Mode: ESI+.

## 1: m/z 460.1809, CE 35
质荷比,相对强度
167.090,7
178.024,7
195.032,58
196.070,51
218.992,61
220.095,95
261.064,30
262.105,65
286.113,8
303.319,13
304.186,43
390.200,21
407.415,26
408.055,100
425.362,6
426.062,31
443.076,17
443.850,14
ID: Tentative composition C20H30NO11+. RT = 3106 s

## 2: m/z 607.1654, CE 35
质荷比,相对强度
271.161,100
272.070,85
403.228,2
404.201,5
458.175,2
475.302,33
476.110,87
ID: Composition C28H31O15+; not identified further. This scan alone may not settle the call. RT = 3125 s

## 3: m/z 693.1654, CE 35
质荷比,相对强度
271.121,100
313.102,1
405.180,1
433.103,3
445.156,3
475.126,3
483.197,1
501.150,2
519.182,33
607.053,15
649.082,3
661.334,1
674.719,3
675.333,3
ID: Candidate ion formulas, none certain: C25H34N4O17P+ (83% of fragment height). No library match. RT = 3126 s

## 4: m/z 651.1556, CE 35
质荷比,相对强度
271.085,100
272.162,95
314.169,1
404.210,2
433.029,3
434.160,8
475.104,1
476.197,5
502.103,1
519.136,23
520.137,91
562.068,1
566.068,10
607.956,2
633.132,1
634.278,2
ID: Composition C29H31O17+; not identified further. This scan alone may not settle the call. RT = 3135 s

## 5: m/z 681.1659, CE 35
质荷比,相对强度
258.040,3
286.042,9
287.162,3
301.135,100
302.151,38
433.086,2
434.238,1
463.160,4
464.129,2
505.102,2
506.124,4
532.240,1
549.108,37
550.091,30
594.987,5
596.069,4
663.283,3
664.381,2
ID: Composition C30H33O18+; not identified further. This scan alone may not settle the call. RT = 3117 s

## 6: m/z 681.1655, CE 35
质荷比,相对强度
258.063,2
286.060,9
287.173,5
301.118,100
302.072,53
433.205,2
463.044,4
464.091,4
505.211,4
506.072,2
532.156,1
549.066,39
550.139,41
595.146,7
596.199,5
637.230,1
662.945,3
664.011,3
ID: Composition C30H33O18+; not identified further. This scan alone may not settle the call. Much of the strong signal is not assigned to this ion. RT = 3115 s

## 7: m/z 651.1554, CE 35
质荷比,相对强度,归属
271.030,100,C7H11O11+
403.292,2,
433.130,5,
475.112,3,
501.096,2,
519.076,60,C23H19O14+
565.029,4,
ID: Likely formula C29H30O17 ([M+H]+, ion C29H31O17+). This scan alone may not settle the call. RT = 3132 s

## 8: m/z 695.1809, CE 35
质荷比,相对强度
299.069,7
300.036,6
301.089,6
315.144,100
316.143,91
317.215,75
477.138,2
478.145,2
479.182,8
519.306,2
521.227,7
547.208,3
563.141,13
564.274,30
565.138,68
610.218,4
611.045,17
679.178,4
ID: Composition C31H35O18+; not identified further. This scan alone may not settle the call. RT = 3146 s

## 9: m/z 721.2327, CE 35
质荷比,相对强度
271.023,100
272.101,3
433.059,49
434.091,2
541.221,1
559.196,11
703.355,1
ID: Candidate ion formulas, none certain: C32H42NaO17+ (95% of fragment height). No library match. RT = 3139 s

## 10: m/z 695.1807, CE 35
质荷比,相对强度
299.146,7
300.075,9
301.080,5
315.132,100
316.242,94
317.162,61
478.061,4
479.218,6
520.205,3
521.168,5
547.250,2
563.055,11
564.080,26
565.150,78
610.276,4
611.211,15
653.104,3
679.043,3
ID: Composition C31H35O18+; not identified further. This scan alone may not settle the call. RT = 3147 s

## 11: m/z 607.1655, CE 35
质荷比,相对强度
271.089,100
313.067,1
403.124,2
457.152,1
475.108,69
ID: Composition C28H31O15+; not identified further. This scan alone may not settle the call. Much of the strong signal is not assigned to this ion. RT = 3122 s

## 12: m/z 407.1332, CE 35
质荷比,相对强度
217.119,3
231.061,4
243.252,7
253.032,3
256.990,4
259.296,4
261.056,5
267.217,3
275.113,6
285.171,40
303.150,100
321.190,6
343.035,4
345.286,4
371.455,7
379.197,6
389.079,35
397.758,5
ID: Tentative composition C20H23O9+. May be an in-source fragment. Much of the strong signal is not assigned to this ion. RT = 3109 s

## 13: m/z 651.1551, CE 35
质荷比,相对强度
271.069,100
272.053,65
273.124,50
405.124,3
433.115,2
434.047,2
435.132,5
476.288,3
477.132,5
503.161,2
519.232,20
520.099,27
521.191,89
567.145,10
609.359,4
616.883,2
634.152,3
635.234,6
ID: Composition C29H31O17+; not identified further. This scan alone may not settle the call. Much of the strong signal is not assigned to this ion. RT = 3116 s

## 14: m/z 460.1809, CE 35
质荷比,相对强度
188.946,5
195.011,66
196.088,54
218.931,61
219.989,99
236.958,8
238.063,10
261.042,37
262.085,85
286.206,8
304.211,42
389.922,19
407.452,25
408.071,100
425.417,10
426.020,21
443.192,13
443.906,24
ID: Tentative composition C20H30NO11+. This scan alone may not settle the call. Much of the strong signal is not assigned to this ion. RT = 3108 s

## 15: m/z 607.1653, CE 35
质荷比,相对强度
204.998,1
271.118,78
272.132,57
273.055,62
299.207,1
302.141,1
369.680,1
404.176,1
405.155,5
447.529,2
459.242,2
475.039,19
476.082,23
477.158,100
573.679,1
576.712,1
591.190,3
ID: Composition C28H31O15+; not identified further. This scan alone may not settle the call. RT = 3129 s

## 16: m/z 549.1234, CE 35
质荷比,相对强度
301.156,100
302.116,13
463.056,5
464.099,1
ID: Composition C25H25O14+; not identified further. This scan alone may not settle the call. RT = 3127 s

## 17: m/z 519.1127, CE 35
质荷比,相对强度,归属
187.096,4,
271.097,100,C16H15O4+
433.156,15,
475.129,2,
501.208,2,
ID: Tentative composition C24H23O13+. May be an in-source fragment. RT = 3150 s

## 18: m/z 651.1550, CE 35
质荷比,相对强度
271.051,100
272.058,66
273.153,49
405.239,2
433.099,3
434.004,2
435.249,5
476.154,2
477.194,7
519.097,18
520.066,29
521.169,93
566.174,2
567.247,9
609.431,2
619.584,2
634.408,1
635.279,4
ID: Composition C29H31O17+; not identified further. This scan alone may not settle the call. Much of the strong signal is not assigned to this ion. RT = 3118 s

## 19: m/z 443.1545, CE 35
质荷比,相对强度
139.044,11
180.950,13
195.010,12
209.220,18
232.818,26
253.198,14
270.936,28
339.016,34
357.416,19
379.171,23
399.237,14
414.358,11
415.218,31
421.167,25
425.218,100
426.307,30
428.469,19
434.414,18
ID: Tentative composition C20H27O11+. Another ion of the same compound would help confirm this. Much of the strong signal is not assigned to this ion. RT = 3106 s

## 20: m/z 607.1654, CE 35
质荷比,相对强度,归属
271.060,85,C15H11O5+
272.088,98,C12H16O7+•
314.219,1,
403.160,2,
404.241,4,
458.238,1,
475.259,30,
476.135,100,
ID: Likely formula C28H30O15 ([M+H]+, ion C28H31O15+). This scan alone may not settle the call. RT = 3126 s

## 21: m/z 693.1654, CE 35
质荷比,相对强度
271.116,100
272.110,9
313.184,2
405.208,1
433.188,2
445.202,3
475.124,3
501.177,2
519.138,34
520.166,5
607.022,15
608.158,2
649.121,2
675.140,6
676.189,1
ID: Candidate ion formulas, none certain: C30H30N4NaO14+ (78% of fragment height). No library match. RT = 3127 s

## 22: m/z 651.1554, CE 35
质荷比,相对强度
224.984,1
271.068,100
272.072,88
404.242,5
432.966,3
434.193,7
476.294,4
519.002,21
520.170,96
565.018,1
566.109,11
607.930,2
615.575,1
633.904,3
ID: Composition C29H31O17+; not identified further. This scan alone may not settle the call. RT = 3133 s

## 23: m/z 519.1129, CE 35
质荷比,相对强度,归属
271.081,100,C12H15O7+
433.107,9,
475.095,2,
501.071,2,
ID: Tentative composition C24H23O13+. May be an in-source fragment. RT = 3114 s

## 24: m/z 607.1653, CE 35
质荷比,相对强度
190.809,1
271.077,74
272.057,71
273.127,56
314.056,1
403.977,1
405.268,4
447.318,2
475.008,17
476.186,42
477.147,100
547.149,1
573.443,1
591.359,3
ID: Composition C28H31O15+; not identified further. This scan alone may not settle the call. Much of the strong signal is not assigned to this ion. RT = 3131 s

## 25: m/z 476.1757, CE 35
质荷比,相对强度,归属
151.132,2,
155.019,5,C3H7O7+
170.141,19,
179.087,10,
211.097,100,C11H15O4+
223.085,2,
248.024,3,
249.169,2,
266.136,4,
301.179,4,C19H25O3+
319.028,23,C11H11O11+
405.177,6,C18H29O10+
423.277,5,
440.359,2,
441.016,22,
448.200,2,
458.111,5,
459.056,24,
ID: Tentative composition C20H30NO12+. RT = 3106 s

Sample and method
Listed for the study as a whole: Petroselinum crispum, blank sample
Acquired on: LTQ-FT (Thermo Fisher Scientific)
Run details: organism: Petroselinum crispum; cultivar: Paramount; tissue: shoot; treatment: greenhouse grown, 34S labeled
Data set: LC-MS analysis of parsley
Accession: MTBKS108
